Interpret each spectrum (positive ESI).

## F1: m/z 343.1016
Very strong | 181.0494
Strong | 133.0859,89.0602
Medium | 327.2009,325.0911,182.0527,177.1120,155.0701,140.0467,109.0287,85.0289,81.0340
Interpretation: [M+H-H2O]+ of C15H20O10; a weak lead is COc1cc(C(=O)OCC2OC(O)C(O)C(O)C2O)cc(OC)c1O or something close to it. RT 130 s.
Chance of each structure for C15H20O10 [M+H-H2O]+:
- COc1cc(C(=O)OCC2OC(O)C(O)C(O)C2O)cc(OC)c1O (0.37)
- Benzoic acid + 1O, 2MeO, O-Hex, COc1cc(C(=O)OC2OC(CO)C(O)C(O)C2O)cc(OC)c1O (0.09)
- not listed (0.54)
Peaks:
- 325.0911: C15H17O8+ (H2O lost)
- 181.0494: C9H9O4+
- 155.0701: C8H11O3+
- 109.0287: C6H5O2+
- 89.0602: C4H9O2+
- 85.0289: C4H5O2+
- 81.0340: C5H5O+

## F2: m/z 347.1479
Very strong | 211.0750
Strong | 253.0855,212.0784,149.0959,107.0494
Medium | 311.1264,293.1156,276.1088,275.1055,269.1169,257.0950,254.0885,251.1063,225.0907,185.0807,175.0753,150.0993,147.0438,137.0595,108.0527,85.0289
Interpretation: [M+H]+ of C19H22O6; a weak lead is Oc1ccc2cc1-c1cc(ccc1O)CC(O)C(O)CC(O)C(O)C2 or something close to it. RT 132 s.
Chance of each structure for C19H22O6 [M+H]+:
- Oc1ccc2cc1-c1cc(ccc1O)CC(O)C(O)CC(O)C(O)C2 (0.35)
- Oc1ccc2cc1-c1cc(ccc1O)CC(O)C(O)C(O)CC(O)C2 (0.10)
- not listed (0.55)
Peaks:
- 311.1264: C19H19O4+ (2 H2O lost)
- 275.1055: C19H15O2+ (H8O4 lost)
- 269.1169: C17H17O3+ (C2H6O3 lost)
- 257.0950: C19H13O+ (H10O5 lost)
- 253.0855: C16H13O3+ (C3H10O3 lost)
- 251.1063: C17H15O2+ (C2H8O4 lost)
- 225.0907: C15H13O2+
- 211.0750: C14H11O2+
- 185.0807: C9H13O4+
- 175.0753: C11H11O2+
- 149.0959: C10H13O+
- 147.0438: C9H7O2+
- 137.0595: C8H9O2+
- 107.0494: C7H7O+
- 85.0289: C4H5O2+

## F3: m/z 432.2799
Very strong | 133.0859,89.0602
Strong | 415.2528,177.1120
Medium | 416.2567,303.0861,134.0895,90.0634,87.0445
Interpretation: [M+NH4]+ of C18H38O10, probably Nonaethylene glycol, OCCOCCOCCOCCOCCOCCOCCOCCOCCO. Likely class: Organooxygen compounds. RT 134 s.
Chance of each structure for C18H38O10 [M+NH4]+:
- Nonaethylene glycol, OCCOCCOCCOCCOCCOCCOCCOCCOCCO (0.87)
- not listed (0.13)
Peaks:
- 415.2528: C18H39O10+ (NH3 lost)
- 89.0602: C4H9O2+ from *CCOCCO
- 87.0445: C4H7O2+

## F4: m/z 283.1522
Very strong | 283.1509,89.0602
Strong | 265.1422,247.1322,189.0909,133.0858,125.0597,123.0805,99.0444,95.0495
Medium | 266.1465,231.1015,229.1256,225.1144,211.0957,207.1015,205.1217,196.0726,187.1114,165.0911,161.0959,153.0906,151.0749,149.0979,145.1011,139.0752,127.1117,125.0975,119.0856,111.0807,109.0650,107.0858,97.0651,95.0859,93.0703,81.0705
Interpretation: Precursor loses H2O to 265.1422, 2 H2O to 247.1322. Low-mass fragments fit 145.1011 C11H13+, 127.1117 C8H15O+, 125.0597 C7H9O2+, 123.0805 C8H11O+, 119.0856 C9H11+, 111.0807 C7H11O+, 107.0858 C8H11+, 99.0444 C5H7O2+, 97.0651 C6H9O+, 95.0859 C7H11+, 93.0703 C7H9+, 89.0602 C4H9O2+, 81.0705 C6H9+. RT 135 s.

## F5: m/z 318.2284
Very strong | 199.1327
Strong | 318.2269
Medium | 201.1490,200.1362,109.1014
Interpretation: Low-mass fragments fit 109.1014 C8H13+. Ranked ion formulas (unconfirmed): C16H32NO5+ (84% of fragment height). RT 135 s.

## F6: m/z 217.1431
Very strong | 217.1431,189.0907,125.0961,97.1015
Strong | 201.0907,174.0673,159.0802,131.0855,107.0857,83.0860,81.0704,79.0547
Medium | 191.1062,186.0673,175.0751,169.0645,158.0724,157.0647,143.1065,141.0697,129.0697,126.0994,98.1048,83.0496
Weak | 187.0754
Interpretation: C11H21O4+; most likely C11H20O4 as [M+H]+. No structure assigned. RT 139 s.
Peaks:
- 217.1431: precursor
- 143.1065: C8H15O2+ (C3H6O2 lost)
- 131.0855: C10H11+ (CH10O4 lost)
- 129.0697: C10H9+ (CH12O4 lost)
- 125.0961: C8H13O+ (C3H8O3 lost)
- 107.0857: C8H11+
- 97.1015: C7H13+
- 83.0860: C6H11+
- 83.0496: C5H7O+
- 81.0704: C6H9+
- 79.0547: C6H7+

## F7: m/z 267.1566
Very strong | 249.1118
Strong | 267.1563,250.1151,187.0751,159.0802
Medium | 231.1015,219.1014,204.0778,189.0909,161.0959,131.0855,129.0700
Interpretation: Best ion formula, uncertain: C13H24NaO4+. This scan alone may not settle the call. Some main peaks are unassigned, so the spectrum may be mixed. RT 139 s.

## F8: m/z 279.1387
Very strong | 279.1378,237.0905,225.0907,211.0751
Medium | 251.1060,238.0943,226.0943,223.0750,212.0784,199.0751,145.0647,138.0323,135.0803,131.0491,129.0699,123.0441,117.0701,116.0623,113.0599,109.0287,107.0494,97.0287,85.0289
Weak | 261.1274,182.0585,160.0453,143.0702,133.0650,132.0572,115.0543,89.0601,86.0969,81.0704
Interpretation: C19H19O2+; most likely C19H18O2 as [M+H]+. No structure assigned. RT 141 s.
Chance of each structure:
- Oc1ccc2cc1Oc1ccc(cc1)CCC=CC=CC2 as [M+H]+ (0.30)
- Oc1ccc2cc1Oc1ccc(cc1)CCC=CC(O)CC2 as [M+H-H2O]+ (0.05)
- not listed (0.65)
Peaks:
- 279.1378: precursor
- 261.1274: C19H17O+ (H2O lost)
- 251.1060: C17H15O2+ (C2H4 lost)
- 237.0905: C16H13O2+ (C3H6 lost)
- 225.0907: C15H13O2+ (C4H6 lost)
- 223.0750: C15H11O2+ (C4H8 lost)
- 211.0751: C14H11O2+ (C5H8 lost)
- 199.0751: C13H11O2+ (C6H8 lost)
- 145.0647: C10H9O+
- 135.0803: C9H11O+
- 133.0650: C9H9O+
- 131.0491: C9H7O+
- 129.0699: C10H9+
- 123.0441: C7H7O2+
- 117.0701: C9H9+
- 115.0543: C9H7+
- 113.0599: C6H9O2+
- 109.0287: C6H5O2+
- 107.0494: C7H7O+
- 97.0287: C5H5O2+
- 85.0289: C4H5O2+
- 81.0704: C6H9+

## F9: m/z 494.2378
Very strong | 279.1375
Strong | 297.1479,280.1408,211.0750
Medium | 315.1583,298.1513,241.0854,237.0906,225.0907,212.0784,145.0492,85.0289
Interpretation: C25H36NO9+; most likely C25H32O9 as [M+NH4]+. No structure assigned. RT 143 s.

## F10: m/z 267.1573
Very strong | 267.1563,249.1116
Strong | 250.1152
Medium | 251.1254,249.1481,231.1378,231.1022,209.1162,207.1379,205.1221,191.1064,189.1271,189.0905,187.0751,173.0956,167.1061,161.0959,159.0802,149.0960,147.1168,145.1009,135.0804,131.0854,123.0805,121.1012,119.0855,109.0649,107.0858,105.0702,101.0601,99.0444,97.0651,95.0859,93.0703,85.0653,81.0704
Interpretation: Precursor loses H2O to 249.1481. Low-mass fragments fit 147.1168 C11H15+, 145.1009 C11H13+, 131.0854 C10H11+, 123.0805 C8H11O+, 121.1012 C9H13+, 119.0855 C9H11+, 109.0649 C7H9O+, 101.0601 C5H9O2+, 99.0444 C5H7O2+, 97.0651 C6H9O+, 95.0859 C7H11+, 85.0653 C5H9O+, 81.0704 C6H9+. RT 145 s.

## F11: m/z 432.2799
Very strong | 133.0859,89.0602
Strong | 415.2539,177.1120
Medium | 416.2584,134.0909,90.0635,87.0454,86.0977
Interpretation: [M+NH4]+ of C18H38O10, probably Nonaethylene glycol, OCCOCCOCCOCCOCCOCCOCCOCCOCCO. Likely class: Organooxygen compounds. RT 146 s.
Chance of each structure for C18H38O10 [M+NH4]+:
- Nonaethylene glycol, OCCOCCOCCOCCOCCOCCOCCOCCOCCO (0.86)
- not listed (0.14)
Peaks:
- 415.2539: C18H39O10+ (NH3 lost)
- 89.0602: C4H9O2+ from *CCOCCO

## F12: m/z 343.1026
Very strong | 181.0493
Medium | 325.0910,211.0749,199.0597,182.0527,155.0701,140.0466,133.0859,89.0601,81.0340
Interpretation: [M+H-H2O]+ of C15H20O10; a weak lead is COc1cc(C(=O)OCC2OC(O)C(O)C(O)C2O)cc(OC)c1O or something close to it. RT 148 s.
Chance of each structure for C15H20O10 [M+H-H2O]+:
- COc1cc(C(=O)OCC2OC(O)C(O)C(O)C2O)cc(OC)c1O (0.37)
- Benzoic acid + 1O, 2MeO, O-Hex, COc1cc(C(=O)OC2OC(CO)C(O)C(O)C2O)cc(OC)c1O (0.09)
- not listed (0.54)
Peaks:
- 325.0910: C15H17O8+ (H2O lost)
- 211.0749: C14H11O2+
- 199.0597: C9H11O5+
- 181.0493: C9H9O4+
- 155.0701: C8H11O3+
- 89.0601: C4H9O2+
- 81.0340: C5H5O+

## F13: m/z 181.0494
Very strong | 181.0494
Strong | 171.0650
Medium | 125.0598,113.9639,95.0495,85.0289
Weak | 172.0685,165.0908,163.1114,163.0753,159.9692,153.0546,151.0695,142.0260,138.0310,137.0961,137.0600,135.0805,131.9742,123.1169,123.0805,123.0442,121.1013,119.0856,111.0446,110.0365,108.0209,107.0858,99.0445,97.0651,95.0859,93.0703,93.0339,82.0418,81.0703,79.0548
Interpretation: Tentatively Syringic acid, COc1cc(C(=O)O)cc(OC)c1O (C9H10O5, [M+H-H2O]+). RT 155 s.
Chance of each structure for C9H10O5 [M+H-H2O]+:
- Syringic acid, COc1cc(C(=O)O)cc(OC)c1O (0.57)
- 3-Hydroxy-4,5-dimethoxybenzoic acid, COc1cc(C(=O)O)cc(O)c1OC (0.04)
- not listed (0.39)
Peaks:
- 181.0494: precursor
- 153.0546: C8H9O3+ (CO lost)
- 142.0260: C6H6O4+•
- 138.0310: C7H6O3+•
- 137.0600: C8H9O2+ (CO2 lost)
- 125.0598: C7H9O2+ (C2O2 lost)
- 123.0442: C7H7O2+ (C2H2O2 lost)
- 111.0446: C6H7O2+ (C3H2O2 lost)
- 110.0365: C6H6O2+•
- 99.0445: C5H7O2+ (C4H2O2 lost)
- 97.0651: C6H9O+ (C3O3 lost)
- 95.0495: C6H7O+ (C3H2O3 lost)
- 93.0703: C7H9+ (C2O4 lost)
- 93.0339: C6H5O+ (C3H4O3 lost)
- 85.0289: C4H5O2+ (C5H4O2 lost)
- 81.0703: C6H9+ (C3O4 lost)
- 79.0548: C6H7+

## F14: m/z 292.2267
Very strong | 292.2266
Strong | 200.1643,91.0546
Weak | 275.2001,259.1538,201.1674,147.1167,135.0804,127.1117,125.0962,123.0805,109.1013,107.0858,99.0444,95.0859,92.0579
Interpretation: C18H30NO2+; most likely C18H30NO2 as [M]+. No structure assigned. Likely class: Benzene and substituted derivatives. RT 183 s.
Chance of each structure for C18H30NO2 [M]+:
- C[N+](C)(CCCCCCCCC(=O)O)Cc1ccccc1 (in silico) (0.21)
- not listed (0.79)
Peaks:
- 292.2266: precursor
- 275.2001: C18H27O2+ (NH3 lost)
- 200.1643: C11H22NO2+ (C7H8 lost)
- 147.1167: C11H15+
- 135.0804: C9H11O+
- 127.1117: C8H15O+
- 125.0962: C8H13O+
- 123.0805: C8H11O+
- 109.1013: C8H13+
- 107.0858: C8H11+
- 99.0444: C5H7O2+
- 95.0859: C7H11+
- 91.0546: C7H7+

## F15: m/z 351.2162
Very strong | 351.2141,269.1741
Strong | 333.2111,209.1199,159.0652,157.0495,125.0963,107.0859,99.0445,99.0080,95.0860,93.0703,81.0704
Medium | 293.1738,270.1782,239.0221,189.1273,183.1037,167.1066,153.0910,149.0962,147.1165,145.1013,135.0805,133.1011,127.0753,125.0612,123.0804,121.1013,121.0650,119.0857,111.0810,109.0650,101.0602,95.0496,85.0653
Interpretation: Ranked ion formulas (unconfirmed): C20H31O5+ (86% of fragment height). Under C20H31O5+: peaks explained: 293.1738 C17H25O4+, 269.1741 C15H25O4+, 189.1273 C13H17O+, 167.1066 C10H15O2+, 159.0652 C7H11O4+, 157.0495 C7H9O4+, 153.0910 C9H13O2+, 149.0962 C10H13O+, 147.1165 C11H15+, 145.1013 C11H13+, 135.0805 C9H11O+, 127.0753 C7H11O2+, 125.0963 C8H13O+, 123.0804 C8H11O+, 121.1013 C9H13+, 121.0650 C8H9O+, 119.0857 C9H11+, 111.0810 C7H11O+, 109.0650 C7H9O+, 107.0859 C8H11+, 101.0602 C5H9O2+, 99.0445 C5H7O2+, 99.0080 C4H3O3+, 95.0860 C7H11+, 95.0496 C6H7O+, 93.0703 C7H9+, 85.0653 C5H9O+, 81.0704 C6H9+. RT 225 s.

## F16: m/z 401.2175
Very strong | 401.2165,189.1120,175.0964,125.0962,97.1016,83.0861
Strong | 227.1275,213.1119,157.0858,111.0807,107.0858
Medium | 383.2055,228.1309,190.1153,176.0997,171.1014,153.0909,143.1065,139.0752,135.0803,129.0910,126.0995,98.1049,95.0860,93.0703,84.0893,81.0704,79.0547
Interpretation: Best ion formula, uncertain: C20H33O8+. RT 226 s.
Peaks:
- 401.2165: precursor
- 383.2055: C20H31O7+ (H2O lost)
- 227.1275: C12H19O4+
- 213.1119: C11H17O4+
- 189.1120: C9H17O4+
- 175.0964: C8H15O4+
- 171.1014: C9H15O3+
- 157.0858: C8H13O3+
- 153.0909: C9H13O2+
- 143.1065: C8H15O2+
- 139.0752: C8H11O2+
- 135.0803: C9H11O+
- 129.0910: C7H13O2+
- 125.0962: C8H13O+
- 111.0807: C7H11O+
- 107.0858: C8H11+
- 97.1016: C7H13+
- 95.0860: C7H11+
- 93.0703: C7H9+
- 83.0861: C6H11+
- 81.0704: C6H9+
- 79.0547: C6H7+

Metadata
Source given for the study: environmental samples
Acquired on: Q Exactive
Material: surface swab
Setting: roommates apartment
Extract: 50% ethanol swab
Data set: MS Human Habitat Group 4
